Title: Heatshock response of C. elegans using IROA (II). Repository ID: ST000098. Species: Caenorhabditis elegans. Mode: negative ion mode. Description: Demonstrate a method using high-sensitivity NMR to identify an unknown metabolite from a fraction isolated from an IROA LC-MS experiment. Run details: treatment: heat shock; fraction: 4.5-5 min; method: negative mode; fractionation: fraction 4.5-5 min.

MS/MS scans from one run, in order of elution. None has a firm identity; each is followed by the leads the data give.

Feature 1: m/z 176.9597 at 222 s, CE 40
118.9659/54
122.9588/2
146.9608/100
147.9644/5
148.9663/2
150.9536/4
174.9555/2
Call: Reads as inorganic or metal-containing ion. The spectrum may be mixed.

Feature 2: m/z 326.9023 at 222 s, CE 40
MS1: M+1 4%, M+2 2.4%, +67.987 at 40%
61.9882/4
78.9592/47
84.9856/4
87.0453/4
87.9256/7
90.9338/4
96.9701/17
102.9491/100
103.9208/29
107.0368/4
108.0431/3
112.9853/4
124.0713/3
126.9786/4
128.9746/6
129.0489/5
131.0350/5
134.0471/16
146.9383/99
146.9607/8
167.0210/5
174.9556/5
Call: Reads as inorganic or metal-containing ion.

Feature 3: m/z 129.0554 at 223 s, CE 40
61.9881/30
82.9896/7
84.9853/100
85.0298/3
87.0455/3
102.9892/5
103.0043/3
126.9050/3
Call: The ion is C6H9O3-. Some main peaks are unassigned, so the spectrum may be mixed. The spectrum may be mixed.

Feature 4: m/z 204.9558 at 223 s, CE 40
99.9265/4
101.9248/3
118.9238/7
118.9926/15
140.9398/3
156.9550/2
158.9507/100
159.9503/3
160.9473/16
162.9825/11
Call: Reads as inorganic or metal-containing ion.

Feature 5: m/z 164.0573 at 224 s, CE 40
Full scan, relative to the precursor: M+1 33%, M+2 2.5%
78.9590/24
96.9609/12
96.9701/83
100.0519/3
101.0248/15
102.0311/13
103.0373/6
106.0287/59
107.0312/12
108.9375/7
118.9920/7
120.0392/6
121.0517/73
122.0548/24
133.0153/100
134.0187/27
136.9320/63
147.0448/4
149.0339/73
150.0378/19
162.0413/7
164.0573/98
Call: Losses from the precursor: CH5N to 133.0153, HNCO to 121.0517. Formula: undetermined. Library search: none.

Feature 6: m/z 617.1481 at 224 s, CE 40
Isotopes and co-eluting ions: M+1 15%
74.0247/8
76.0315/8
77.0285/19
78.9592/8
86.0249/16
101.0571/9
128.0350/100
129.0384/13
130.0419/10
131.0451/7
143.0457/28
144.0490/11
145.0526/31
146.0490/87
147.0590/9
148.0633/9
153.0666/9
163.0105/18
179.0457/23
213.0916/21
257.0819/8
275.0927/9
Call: Formula: undetermined. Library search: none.

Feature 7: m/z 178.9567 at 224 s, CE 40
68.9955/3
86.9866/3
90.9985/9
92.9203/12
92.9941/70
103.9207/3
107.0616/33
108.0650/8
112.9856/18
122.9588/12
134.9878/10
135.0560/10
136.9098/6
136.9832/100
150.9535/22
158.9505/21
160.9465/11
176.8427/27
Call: Reads as inorganic or metal-containing ion. The spectrum may be mixed.

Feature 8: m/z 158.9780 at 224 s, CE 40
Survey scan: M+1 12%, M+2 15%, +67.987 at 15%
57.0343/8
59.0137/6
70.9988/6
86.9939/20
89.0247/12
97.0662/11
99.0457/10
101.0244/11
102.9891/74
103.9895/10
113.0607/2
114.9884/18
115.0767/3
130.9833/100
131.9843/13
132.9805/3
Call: Losses from the precursor: CO to 130.9833, CO2 to 114.9884. Formula: undetermined. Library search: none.

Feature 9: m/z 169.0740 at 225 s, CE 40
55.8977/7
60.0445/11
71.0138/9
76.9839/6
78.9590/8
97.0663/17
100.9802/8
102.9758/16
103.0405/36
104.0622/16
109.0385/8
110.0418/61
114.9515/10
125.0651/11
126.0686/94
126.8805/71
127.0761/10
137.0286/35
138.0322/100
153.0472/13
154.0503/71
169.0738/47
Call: Losses from the precursor: CH5N to 138.0322, HNCO to 126.0686. Formula: undetermined. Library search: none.

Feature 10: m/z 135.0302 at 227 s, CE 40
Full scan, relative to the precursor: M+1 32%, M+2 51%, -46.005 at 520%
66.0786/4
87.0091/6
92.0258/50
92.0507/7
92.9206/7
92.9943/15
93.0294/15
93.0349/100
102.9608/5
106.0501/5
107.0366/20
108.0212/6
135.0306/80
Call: Losses from the precursor: CO to 107.0366, HNCO to 92.0258. Formula: undetermined. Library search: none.

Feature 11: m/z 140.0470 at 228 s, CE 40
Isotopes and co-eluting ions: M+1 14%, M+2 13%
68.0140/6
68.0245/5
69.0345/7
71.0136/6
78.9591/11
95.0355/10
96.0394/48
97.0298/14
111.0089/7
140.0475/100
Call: Formula: undetermined. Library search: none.

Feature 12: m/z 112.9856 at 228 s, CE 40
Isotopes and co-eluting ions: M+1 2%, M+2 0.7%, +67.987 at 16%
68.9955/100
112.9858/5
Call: [M-H]- of C2HF3O2; a weak lead is Trifluoroacetic acid, O=C(O)C(F)(F)F or something close to it.
Chance of each structure for C2HF3O2 [M-H]-: Trifluoroacetic acid, O=C(O)C(F)(F)F (0.48); not listed (0.52)
Peak formulas, by exact mass: 68.9955 CF3- (loss of CO2); 112.9858 C2F3O2- (precursor)

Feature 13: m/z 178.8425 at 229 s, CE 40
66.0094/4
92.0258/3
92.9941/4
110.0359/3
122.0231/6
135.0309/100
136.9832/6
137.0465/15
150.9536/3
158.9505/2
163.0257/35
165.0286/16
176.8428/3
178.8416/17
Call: Reads as inorganic or metal-containing ion. A better scan would help confirm this.

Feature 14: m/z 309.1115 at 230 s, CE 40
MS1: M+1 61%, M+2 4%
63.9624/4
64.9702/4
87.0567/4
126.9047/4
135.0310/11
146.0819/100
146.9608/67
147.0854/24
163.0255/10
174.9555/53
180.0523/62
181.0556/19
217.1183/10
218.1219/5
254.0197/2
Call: Formula: undetermined. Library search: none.

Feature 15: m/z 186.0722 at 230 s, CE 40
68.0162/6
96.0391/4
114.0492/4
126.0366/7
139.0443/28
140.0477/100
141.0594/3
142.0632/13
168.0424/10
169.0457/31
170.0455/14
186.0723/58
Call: Losses from the precursor: NH3 to 169.0457. Formula: undetermined. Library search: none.

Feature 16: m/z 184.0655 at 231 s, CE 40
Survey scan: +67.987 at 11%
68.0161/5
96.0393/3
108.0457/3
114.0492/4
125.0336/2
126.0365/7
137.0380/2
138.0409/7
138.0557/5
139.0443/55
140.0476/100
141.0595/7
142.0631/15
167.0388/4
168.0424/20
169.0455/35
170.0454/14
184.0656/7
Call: Losses from the precursor: CH3NO to 139.0443. Formula: undetermined. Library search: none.

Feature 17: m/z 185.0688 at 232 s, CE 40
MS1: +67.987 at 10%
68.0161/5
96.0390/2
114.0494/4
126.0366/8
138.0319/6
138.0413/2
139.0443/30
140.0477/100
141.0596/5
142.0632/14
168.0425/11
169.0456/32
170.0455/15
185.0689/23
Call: Losses from the precursor: NH3 to 168.0425, HNCO to 142.0632, CH3NO to 140.0477. Formula: undetermined. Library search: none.

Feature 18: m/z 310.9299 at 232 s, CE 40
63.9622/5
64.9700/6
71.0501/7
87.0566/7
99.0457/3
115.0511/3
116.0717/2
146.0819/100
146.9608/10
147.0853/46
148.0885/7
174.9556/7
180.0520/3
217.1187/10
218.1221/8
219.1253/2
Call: Formula: undetermined. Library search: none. The spectrum may be mixed.

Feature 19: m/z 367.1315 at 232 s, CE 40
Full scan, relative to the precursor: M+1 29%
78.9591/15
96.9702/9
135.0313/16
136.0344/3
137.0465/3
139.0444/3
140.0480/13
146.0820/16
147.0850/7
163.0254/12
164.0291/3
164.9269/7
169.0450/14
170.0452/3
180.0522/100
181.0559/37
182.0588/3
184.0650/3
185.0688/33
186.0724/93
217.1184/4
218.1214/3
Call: Ion formula probably C17H21N2O7-. The selected precursor is its M+2 isotope peak.

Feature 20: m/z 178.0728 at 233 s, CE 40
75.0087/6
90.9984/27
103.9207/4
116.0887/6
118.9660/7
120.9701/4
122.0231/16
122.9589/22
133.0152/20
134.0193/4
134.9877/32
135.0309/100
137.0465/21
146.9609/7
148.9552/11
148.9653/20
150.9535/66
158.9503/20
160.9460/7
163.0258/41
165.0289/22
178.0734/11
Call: Formula: undetermined. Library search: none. The spectrum may be mixed.

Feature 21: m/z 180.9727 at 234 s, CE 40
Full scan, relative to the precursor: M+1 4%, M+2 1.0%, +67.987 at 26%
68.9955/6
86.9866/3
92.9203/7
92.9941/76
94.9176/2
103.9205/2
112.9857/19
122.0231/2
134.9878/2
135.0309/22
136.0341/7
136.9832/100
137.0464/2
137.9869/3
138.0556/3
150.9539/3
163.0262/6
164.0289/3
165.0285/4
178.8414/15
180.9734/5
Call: Reads as inorganic or metal-containing ion.

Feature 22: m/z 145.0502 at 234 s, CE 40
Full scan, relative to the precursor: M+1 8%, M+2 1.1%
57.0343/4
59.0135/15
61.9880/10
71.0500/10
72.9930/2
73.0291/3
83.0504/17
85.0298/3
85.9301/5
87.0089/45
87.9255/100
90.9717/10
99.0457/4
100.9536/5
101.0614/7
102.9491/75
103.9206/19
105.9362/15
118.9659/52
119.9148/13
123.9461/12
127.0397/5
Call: The ion is C6H9O4-. Some main peaks are unassigned, so the spectrum may be mixed.
